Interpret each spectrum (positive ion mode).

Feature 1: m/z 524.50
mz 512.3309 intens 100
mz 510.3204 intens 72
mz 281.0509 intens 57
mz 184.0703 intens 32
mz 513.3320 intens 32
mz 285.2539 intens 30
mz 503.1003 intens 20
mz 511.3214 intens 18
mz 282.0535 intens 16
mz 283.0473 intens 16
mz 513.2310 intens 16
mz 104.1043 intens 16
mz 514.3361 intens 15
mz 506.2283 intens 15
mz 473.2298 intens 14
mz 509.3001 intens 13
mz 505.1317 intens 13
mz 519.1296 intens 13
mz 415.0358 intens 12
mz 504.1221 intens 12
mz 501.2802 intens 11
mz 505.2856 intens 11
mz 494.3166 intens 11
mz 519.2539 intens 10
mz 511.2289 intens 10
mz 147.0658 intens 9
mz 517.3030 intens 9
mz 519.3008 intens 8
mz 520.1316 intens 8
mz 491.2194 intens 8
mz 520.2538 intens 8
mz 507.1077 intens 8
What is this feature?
Likely siloxane background ion. This scan alone may not settle the call. RT 13.3 min.

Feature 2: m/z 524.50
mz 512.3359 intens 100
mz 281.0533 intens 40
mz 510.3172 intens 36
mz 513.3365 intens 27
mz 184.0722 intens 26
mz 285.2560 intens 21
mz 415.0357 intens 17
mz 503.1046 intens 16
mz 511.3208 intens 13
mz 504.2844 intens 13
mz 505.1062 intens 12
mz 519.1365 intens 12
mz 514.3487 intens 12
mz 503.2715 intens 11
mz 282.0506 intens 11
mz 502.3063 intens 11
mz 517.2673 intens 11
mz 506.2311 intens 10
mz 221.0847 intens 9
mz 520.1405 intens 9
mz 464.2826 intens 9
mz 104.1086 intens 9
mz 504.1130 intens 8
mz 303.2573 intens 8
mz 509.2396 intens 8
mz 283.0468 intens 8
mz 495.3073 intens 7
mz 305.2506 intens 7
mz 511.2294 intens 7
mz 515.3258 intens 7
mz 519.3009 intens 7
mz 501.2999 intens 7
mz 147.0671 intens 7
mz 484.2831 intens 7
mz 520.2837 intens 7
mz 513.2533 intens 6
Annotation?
Likely siloxane background ion. This scan alone may not settle the call. RT 13.2 min.

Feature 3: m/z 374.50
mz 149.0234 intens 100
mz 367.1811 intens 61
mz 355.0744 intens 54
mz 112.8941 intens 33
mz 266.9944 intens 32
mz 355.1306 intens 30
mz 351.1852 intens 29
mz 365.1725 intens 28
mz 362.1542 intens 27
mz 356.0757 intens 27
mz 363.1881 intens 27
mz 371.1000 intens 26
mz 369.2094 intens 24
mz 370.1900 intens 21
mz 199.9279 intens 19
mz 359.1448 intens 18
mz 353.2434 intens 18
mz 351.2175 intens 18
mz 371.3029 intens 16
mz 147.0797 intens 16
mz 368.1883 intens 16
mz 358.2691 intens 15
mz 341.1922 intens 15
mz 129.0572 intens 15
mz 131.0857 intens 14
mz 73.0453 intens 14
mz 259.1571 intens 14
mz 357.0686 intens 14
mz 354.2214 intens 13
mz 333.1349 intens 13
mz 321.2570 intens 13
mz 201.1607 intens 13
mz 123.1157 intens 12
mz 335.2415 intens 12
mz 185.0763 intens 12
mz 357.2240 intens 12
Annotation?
Likely siloxane background ion. This scan alone may not settle the call. RT 13.2 min.

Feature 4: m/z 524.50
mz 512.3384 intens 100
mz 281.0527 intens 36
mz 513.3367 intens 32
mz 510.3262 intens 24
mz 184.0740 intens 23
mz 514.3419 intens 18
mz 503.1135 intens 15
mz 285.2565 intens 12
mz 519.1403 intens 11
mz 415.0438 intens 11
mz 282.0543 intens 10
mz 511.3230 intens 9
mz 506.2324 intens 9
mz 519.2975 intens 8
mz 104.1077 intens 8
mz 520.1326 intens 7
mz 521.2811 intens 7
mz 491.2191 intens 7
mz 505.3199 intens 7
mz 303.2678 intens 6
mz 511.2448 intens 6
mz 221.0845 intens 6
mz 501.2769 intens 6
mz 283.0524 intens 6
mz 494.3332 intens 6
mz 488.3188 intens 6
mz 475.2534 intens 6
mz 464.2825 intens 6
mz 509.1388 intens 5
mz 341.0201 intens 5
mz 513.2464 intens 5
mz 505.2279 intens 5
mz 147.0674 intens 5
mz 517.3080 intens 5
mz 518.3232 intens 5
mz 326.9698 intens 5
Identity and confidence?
Likely siloxane background ion. This scan alone may not settle the call. RT 13.2 min.

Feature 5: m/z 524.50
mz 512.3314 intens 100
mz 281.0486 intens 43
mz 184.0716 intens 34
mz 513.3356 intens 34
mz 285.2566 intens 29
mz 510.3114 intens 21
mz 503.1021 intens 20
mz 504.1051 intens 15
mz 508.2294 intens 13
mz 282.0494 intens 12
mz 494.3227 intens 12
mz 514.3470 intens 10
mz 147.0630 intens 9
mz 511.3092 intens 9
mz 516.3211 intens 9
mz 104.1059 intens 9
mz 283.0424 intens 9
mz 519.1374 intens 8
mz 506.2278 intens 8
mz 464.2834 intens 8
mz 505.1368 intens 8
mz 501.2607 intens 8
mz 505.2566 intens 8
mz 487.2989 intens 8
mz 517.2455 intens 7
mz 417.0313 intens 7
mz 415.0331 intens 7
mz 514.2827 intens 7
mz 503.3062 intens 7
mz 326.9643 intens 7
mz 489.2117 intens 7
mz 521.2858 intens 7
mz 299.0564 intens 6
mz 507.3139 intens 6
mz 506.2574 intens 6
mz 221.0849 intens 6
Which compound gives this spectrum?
Likely siloxane background ion. This scan alone may not settle the call. RT 13.2 min.

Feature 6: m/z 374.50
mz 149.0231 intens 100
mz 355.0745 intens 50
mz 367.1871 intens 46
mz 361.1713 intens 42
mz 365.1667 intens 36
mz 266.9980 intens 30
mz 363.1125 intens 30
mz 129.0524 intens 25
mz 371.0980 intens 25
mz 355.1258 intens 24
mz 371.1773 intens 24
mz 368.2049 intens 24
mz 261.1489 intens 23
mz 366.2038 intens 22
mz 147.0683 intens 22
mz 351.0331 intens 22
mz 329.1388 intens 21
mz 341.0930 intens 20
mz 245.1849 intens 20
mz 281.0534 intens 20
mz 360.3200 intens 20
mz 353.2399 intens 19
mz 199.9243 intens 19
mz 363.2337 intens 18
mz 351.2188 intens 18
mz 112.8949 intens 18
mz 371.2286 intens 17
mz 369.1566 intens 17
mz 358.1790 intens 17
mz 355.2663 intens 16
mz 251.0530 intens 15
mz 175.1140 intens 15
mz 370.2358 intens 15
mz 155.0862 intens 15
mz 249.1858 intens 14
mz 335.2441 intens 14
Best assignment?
Likely siloxane background ion. This scan alone may not settle the call. RT 13.2 min.

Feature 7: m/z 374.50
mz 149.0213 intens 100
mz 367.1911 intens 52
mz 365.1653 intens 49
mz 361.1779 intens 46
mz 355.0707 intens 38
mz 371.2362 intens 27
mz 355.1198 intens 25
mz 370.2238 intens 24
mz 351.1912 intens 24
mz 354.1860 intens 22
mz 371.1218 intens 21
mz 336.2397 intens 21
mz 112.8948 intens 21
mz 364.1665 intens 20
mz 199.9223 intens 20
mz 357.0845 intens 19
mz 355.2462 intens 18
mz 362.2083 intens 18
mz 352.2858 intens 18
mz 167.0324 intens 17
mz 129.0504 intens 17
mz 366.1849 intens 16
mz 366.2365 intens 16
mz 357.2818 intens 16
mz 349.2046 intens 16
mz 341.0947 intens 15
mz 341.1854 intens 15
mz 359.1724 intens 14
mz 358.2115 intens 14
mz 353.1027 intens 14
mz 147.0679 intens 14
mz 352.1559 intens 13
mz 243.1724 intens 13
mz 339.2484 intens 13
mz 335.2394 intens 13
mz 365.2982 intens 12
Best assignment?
Likely siloxane background ion. This scan alone may not settle the call. RT 13.2 min.

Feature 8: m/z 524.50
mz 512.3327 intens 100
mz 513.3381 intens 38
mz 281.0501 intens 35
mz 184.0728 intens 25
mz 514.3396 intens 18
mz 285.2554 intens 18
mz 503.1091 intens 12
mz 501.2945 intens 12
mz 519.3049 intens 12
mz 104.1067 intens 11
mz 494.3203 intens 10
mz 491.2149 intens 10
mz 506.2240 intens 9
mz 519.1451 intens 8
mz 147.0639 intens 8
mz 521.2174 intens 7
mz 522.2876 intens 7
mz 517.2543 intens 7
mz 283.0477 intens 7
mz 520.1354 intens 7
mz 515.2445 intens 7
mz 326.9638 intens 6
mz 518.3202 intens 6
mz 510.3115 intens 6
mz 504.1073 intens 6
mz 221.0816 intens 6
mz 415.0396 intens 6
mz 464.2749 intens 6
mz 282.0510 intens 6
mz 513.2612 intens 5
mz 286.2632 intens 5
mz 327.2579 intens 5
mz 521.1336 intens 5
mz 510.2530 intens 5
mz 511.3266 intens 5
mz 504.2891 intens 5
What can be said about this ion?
Likely siloxane background ion. This scan alone may not settle the call. RT 13.2 min.

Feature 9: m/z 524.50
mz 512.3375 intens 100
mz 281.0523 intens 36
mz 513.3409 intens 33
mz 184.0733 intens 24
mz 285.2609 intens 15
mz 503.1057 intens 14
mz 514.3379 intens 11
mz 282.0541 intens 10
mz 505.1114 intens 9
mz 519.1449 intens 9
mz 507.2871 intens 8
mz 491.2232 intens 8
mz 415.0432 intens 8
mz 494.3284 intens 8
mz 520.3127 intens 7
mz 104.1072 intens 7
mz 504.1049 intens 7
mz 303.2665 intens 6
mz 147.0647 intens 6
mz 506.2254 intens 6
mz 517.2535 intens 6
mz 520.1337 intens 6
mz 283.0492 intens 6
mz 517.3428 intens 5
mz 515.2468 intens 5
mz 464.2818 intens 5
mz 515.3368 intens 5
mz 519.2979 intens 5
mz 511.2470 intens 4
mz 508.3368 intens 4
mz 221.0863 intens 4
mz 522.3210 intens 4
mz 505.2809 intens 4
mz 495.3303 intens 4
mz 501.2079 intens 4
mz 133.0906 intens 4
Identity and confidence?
Likely siloxane background ion. This scan alone may not settle the call. RT 13.2 min.

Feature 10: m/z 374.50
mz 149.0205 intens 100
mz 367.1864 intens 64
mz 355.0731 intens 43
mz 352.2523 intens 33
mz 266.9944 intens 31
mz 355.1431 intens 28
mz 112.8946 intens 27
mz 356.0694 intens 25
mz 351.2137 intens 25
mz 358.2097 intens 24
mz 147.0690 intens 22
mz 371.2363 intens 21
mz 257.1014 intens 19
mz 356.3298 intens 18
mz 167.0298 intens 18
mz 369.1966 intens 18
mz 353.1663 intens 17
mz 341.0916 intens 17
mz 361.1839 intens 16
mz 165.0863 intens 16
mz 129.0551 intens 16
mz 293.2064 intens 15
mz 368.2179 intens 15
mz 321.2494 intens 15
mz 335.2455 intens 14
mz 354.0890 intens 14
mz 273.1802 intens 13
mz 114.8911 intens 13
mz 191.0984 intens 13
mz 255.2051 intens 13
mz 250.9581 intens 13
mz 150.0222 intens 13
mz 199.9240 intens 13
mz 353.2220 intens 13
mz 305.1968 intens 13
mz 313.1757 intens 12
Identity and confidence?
Likely siloxane background ion. This scan alone may not settle the call. RT 13.2 min.

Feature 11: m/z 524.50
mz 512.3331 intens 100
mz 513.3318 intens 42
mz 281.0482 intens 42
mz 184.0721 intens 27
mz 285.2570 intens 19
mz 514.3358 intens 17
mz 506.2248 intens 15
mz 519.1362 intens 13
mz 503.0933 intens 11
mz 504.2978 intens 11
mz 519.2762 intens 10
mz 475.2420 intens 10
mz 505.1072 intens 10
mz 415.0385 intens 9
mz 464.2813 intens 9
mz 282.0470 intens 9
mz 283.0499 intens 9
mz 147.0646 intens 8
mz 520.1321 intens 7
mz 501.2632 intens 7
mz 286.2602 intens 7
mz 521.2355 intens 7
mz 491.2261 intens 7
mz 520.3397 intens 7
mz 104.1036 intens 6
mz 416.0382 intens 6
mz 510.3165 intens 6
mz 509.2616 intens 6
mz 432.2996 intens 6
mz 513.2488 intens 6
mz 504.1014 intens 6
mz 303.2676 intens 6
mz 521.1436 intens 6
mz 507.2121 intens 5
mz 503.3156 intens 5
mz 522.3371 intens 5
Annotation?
Likely siloxane background ion. This scan alone may not settle the call. RT 13.2 min.

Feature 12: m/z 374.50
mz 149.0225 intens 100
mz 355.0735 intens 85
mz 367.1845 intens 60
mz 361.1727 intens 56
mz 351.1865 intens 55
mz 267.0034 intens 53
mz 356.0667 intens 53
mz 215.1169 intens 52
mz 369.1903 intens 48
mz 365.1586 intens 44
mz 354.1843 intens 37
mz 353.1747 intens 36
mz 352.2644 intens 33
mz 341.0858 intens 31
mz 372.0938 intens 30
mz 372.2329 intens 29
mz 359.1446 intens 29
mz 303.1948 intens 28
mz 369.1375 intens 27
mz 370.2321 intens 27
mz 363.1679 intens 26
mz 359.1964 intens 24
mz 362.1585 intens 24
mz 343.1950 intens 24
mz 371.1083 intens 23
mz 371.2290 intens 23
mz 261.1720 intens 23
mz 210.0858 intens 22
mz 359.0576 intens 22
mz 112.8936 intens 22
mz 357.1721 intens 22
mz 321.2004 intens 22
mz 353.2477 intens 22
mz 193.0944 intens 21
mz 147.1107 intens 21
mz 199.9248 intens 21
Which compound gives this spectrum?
Likely siloxane background ion. This scan alone may not settle the call. RT 13.2 min.

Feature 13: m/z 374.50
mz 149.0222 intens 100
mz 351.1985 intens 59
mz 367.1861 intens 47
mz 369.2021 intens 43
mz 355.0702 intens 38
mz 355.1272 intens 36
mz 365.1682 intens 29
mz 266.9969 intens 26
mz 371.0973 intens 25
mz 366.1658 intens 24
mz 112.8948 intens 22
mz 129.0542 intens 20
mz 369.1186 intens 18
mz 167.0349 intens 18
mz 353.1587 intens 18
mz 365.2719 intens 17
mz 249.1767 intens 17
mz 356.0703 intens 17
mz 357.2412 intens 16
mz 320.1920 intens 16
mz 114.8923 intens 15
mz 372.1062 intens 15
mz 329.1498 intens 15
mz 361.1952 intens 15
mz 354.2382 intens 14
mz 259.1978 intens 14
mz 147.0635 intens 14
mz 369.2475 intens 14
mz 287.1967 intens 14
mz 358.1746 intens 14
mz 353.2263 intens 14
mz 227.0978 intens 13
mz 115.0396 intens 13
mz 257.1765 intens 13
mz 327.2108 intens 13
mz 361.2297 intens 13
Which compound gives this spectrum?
Likely siloxane background ion. This scan alone may not settle the call. RT 13.3 min.

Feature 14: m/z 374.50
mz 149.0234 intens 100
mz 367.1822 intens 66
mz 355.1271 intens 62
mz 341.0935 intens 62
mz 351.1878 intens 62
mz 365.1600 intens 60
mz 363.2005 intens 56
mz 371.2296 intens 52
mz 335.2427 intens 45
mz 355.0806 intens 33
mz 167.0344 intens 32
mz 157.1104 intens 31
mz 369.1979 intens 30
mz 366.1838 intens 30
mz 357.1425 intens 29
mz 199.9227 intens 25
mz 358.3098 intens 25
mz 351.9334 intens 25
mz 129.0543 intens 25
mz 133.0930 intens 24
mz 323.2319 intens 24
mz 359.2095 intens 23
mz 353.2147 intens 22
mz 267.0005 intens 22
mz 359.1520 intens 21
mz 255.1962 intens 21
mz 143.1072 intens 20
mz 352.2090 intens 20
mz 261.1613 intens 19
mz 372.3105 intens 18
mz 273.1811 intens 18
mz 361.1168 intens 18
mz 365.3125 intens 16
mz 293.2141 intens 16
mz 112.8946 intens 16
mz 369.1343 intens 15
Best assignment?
Likely siloxane background ion. This scan alone may not settle the call. RT 13.2 min.

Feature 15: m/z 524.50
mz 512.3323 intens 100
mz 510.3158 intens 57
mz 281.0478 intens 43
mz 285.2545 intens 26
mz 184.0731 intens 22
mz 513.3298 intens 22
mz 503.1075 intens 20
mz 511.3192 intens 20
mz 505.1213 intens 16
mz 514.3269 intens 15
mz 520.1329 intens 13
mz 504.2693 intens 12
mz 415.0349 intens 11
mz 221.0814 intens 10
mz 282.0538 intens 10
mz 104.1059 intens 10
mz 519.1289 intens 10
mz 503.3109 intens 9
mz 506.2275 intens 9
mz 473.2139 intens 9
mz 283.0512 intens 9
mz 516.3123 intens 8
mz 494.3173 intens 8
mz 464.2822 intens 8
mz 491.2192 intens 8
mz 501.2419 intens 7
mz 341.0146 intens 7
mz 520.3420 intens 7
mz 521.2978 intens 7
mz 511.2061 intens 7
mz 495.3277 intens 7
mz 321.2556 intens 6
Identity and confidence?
Likely siloxane background ion. This scan alone may not settle the call. RT 13.2 min.

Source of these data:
Sample origin: Homo sapiens
Acquired on: TripleTOF 5600+
Material: serum
Method: SWATH positive mode
Clinical group: NASH without carcinoma
Data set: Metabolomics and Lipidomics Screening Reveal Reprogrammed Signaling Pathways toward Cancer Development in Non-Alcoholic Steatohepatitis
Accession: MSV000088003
